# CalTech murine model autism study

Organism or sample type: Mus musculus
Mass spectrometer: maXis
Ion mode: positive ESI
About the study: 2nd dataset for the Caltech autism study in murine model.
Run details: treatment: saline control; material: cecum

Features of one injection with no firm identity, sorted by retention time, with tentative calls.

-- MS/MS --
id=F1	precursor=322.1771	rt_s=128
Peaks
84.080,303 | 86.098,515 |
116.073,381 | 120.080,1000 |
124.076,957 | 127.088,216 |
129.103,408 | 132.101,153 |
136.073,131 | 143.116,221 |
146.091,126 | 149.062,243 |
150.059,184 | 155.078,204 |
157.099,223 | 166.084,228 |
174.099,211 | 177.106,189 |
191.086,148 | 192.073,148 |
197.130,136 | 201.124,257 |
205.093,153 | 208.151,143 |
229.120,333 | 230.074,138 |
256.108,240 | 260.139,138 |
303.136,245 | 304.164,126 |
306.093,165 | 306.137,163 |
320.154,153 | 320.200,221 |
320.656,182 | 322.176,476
Ion formula C16H24N3O4+; adduct and structure open. This scan alone may not settle the call.

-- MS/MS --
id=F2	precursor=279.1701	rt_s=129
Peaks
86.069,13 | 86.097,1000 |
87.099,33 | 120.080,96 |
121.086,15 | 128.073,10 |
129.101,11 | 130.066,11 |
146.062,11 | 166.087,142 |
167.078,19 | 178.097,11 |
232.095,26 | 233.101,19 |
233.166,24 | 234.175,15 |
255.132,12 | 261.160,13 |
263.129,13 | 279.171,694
C15H23N2O3+; most likely C15H22N2O3 as [M+H]+. No structure assigned. This scan alone may not settle the call. Confidence 0.75.
Peak formulas, by exact mass: 279.171 precursor; 120.080 C8H10N+; 86.097 C5H12N+

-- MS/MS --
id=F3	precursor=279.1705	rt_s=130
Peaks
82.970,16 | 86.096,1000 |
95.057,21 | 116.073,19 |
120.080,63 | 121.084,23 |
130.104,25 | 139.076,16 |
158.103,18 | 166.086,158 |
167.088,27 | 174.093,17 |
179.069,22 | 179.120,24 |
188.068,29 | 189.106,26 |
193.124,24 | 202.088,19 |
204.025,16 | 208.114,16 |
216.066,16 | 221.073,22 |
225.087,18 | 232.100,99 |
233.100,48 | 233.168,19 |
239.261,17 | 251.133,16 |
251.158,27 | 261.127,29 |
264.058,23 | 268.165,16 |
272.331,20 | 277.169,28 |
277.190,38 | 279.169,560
C15H23N2O3+; most likely C15H22N2O3 as [M+H]+. No structure assigned. This scan alone may not settle the call. Confidence 0.75.
Peak formulas, by exact mass: 279.169 precursor; 166.086 C9H12NO2+; 120.080 C8H10N+; 86.096 C5H12N+

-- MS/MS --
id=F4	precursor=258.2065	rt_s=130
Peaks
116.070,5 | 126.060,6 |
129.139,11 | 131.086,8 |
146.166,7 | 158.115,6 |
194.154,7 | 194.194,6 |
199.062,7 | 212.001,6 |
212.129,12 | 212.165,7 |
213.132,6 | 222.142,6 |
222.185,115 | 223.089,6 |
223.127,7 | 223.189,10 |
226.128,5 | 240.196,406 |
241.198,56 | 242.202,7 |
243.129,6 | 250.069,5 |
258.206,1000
C14H28NO3+; most likely C14H27NO3 as [M+H]+. No structure assigned. This scan alone may not settle the call. Confidence 0.84.
Peak formulas, by exact mass: 258.206 precursor; 240.196 C14H26NO2+ loss of H2O; 222.185 C14H24NO+ loss of 2 H2O

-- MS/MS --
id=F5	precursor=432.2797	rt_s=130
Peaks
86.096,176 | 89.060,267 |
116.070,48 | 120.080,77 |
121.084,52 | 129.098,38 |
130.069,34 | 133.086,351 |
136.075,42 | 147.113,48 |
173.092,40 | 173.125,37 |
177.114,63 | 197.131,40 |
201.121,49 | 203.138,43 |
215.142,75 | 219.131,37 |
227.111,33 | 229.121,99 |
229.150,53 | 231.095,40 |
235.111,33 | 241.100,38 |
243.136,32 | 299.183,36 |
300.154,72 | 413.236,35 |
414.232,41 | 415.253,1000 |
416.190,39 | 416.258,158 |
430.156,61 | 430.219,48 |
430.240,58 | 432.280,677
Likely Nonaethylene glycol, OCCOCCOCCOCCOCCOCCOCCOCCOCCO (C18H38O10, [M+NH4]+). This scan alone may not settle the call. Confidence 0.79.
Ranked candidates for C18H38O10 [M+NH4]+: Nonaethylene glycol, OCCOCCOCCOCCOCCOCCOCCOCCOCCO (0.79); none of these (0.21)
Peak formulas, by exact mass: 432.280 precursor; 415.253 C18H39O10+ loss of NH3; 215.142 C15H19O+; 133.086 C6H13O3+; 89.060 C4H9O2+

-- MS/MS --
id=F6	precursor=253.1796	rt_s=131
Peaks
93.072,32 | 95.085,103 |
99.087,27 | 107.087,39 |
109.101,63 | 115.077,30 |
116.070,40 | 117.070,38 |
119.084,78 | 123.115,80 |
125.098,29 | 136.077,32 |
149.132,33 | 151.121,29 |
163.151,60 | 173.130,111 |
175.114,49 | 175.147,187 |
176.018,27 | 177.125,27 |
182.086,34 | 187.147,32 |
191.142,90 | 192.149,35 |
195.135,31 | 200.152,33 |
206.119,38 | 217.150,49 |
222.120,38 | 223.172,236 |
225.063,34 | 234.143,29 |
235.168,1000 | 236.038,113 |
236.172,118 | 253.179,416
C15H25O3+; most likely C15H24O3 as [M+H]+. No structure assigned.

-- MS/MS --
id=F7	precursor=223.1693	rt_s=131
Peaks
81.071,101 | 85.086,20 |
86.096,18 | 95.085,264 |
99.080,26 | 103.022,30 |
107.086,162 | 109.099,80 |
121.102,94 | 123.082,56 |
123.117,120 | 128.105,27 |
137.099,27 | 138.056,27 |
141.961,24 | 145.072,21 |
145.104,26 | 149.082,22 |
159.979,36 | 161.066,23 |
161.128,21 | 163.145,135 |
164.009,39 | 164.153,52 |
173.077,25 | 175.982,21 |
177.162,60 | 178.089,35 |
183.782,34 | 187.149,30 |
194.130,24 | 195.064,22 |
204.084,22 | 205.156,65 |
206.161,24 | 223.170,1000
Ion formula C14H23O2+; adduct and structure open.

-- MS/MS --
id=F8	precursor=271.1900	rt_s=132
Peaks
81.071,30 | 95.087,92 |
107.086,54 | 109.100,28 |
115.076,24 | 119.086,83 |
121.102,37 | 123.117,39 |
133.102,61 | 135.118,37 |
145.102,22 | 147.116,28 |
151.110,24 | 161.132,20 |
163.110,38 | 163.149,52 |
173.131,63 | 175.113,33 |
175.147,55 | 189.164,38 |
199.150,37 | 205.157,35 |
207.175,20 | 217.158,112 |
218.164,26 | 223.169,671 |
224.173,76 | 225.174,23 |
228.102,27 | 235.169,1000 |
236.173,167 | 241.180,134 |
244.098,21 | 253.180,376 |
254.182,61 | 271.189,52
C15H27O4+; most likely C15H26O4 as [M+H]+. No structure assigned. Confidence 0.82.
Peak formulas, by exact mass: 271.189 precursor; 253.180 C15H25O3+ loss of H2O; 241.180 C14H25O3+ loss of CH2O; 235.169 C15H23O2+ loss of 2 H2O; 223.169 C14H23O2+ loss of CH4O2; 217.158 C15H21O+ loss of 3 H2O; 163.149 C12H19+; 133.102 C10H13+; 119.086 C9H11+; 107.086 C8H11+

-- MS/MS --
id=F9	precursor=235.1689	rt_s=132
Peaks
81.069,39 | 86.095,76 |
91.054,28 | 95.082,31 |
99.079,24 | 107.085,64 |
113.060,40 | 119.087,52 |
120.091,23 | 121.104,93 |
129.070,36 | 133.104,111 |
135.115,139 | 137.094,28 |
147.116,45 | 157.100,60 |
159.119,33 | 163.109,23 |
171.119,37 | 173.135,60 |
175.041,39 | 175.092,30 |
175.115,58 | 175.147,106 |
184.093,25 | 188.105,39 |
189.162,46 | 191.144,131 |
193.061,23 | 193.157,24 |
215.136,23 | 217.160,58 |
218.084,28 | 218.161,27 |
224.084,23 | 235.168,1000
Neutral losses: C2H4O2 to 175.147. By mass alone: 147.116 C11H15+, 113.060 C6H9O2+, 107.085 C8H11+, 91.054 C7H7+. Formula: undetermined. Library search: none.

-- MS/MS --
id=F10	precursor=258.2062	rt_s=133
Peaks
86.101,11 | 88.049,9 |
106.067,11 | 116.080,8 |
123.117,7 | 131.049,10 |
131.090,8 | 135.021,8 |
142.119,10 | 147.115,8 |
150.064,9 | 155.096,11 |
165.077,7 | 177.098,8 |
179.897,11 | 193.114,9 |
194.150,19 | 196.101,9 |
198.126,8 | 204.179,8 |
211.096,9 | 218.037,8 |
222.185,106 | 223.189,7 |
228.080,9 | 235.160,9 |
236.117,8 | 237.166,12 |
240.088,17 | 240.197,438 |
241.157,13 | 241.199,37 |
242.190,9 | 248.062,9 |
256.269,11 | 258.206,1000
Ion formula C14H28NO3+; adduct and structure open. This scan alone may not settle the call.

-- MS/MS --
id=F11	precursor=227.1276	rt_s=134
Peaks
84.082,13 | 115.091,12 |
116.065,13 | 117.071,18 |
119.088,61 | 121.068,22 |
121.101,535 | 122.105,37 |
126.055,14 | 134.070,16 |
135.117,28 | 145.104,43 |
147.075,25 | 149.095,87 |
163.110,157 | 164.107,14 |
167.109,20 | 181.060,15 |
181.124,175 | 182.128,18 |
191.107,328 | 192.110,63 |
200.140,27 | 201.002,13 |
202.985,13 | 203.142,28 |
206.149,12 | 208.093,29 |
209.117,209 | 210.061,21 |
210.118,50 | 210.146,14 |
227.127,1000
C12H19O4+; most likely C12H18O4 as [M+H]+. No structure assigned. This scan alone may not settle the call. Confidence 0.76.
Peak formulas, by exact mass: 227.127 precursor; 209.117 C12H17O3+ loss of H2O; 191.107 C12H15O2+ loss of 2 H2O; 149.095 C10H13O+ loss of C2H6O3; 135.117 C10H15+ loss of C2H4O4; 121.101 C9H13+

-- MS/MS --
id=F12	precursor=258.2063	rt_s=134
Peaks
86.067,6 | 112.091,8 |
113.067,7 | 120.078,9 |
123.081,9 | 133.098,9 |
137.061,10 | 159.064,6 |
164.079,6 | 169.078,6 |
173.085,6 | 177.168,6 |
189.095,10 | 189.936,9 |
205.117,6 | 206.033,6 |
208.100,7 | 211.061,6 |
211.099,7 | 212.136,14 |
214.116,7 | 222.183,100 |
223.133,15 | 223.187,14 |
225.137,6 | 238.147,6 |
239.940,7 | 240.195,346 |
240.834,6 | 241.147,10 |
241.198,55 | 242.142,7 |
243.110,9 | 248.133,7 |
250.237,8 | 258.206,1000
C14H28NO3+; most likely C14H27NO3 as [M+H]+. No structure assigned. This scan alone may not settle the call. Confidence 0.74.
Peak formulas, by exact mass: 258.206 precursor; 240.195 C14H26NO2+ loss of H2O

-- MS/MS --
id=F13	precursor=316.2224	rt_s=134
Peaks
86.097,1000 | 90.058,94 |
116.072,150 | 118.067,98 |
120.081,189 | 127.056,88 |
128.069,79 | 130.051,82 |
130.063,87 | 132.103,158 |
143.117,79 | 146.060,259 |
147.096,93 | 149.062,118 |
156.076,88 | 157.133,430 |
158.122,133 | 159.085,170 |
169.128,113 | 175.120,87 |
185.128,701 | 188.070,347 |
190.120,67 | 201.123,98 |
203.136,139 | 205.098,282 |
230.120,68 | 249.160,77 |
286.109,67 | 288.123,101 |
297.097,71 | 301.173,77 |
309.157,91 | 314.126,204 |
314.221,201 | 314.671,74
Best ion formula, uncertain: C15H30N3O4+. Confidence 0.58.
Ranked candidates for C15H29N3O4 [M+H]+: Leu-Ala-Leu, CC(C)CC(N)C(=O)NC(C)C(=O)NC(CC(C)C)C(=O)O (0.31); Ile-Ala-Leu, CCC(C)C(N)C(=O)NC(C)C(=O)NC(CC(C)C)C(=O)O (0.04); Ile-Ala-Ile, CCC(C)C(N)C(=O)NC(C)C(=O)NC(C(=O)O)C(C)CC (0.04); none of these (0.61)
Peak formulas, by exact mass: 249.160 C14H21N2O2+ loss of CH9NO2; 201.123 C9H17N2O3+; 185.128 C9H17N2O2+; 157.133 C8H17N2O+; 156.076 C6H10N3O2+; 146.060 C9H8NO+; 143.117 C7H15N2O+; 132.103 C6H14NO2+; 120.081 C8H10N+; 86.097 C5H12N+

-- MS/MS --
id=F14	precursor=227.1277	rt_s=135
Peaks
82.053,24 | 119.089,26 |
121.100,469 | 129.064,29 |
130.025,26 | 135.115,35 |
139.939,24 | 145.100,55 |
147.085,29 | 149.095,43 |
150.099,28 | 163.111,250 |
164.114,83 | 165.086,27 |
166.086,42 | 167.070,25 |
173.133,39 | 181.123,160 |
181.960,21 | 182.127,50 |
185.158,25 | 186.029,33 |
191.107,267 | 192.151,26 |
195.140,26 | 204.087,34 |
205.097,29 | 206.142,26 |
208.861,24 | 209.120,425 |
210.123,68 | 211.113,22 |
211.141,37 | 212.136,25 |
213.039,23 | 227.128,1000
C12H19O4+; most likely C12H18O4 as [M+H]+. No structure assigned. Confidence 0.82.
Peak formulas, by exact mass: 227.128 precursor; 191.107 C12H15O2+ loss of 2 H2O; 181.123 C11H17O2+ loss of CH2O2; 167.070 C9H11O3+ loss of C3H8O; 163.111 C11H15O+ loss of CH2O2 + H2O; 121.100 C9H13+

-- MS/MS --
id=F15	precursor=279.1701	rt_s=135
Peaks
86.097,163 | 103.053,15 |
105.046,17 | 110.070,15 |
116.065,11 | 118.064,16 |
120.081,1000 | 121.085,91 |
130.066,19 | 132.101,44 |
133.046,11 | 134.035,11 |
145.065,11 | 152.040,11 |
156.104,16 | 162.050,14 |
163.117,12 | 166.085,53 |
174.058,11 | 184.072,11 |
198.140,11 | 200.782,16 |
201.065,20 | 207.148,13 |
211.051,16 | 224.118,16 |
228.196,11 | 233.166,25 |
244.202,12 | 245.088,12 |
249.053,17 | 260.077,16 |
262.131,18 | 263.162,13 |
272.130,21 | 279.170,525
[M+H]+ of C15H22N2O3; a weak lead is H-Ile-Phe, CCC(C)C(N)C(=O)NC(Cc1ccccc1)C(=O)O or something close to it. Likely class: Carboxylic acids and derivatives. This scan alone may not settle the call. Confidence 0.69.
Ranked candidates for C15H22N2O3 [M+H]+: H-Ile-Phe, CCC(C)C(N)C(=O)NC(Cc1ccccc1)C(=O)O (0.26); H-Leu-Phe-OH, CC(C)CC(N)C(=O)NC(Cc1ccccc1)C(=O)O (0.16); none of these (0.58)
Peak formulas, by exact mass: 279.170 precursor; 166.085 C9H12NO2+; 120.081 C8H10N+; 86.097 C5H12N+

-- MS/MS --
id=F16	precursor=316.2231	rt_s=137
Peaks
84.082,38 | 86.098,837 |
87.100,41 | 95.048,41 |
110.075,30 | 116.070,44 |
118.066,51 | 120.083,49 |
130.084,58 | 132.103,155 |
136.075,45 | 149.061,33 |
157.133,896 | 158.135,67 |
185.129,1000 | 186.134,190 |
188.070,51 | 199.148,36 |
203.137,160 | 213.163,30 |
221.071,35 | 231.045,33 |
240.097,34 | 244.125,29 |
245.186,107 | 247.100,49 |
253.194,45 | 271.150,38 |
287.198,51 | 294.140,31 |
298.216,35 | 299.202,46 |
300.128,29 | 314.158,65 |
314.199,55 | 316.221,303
C15H30N3O4+; most likely C15H29N3O4 as [M+H]+. No structure assigned. This scan alone may not settle the call. Confidence 0.87.
Peak formulas, by exact mass: 316.221 precursor; 245.186 C12H25N2O3+ loss of C3H5NO; 185.129 C9H17N2O2+; 157.133 C8H17N2O+; 118.066 C8H8N+; 116.070 C5H10NO2+
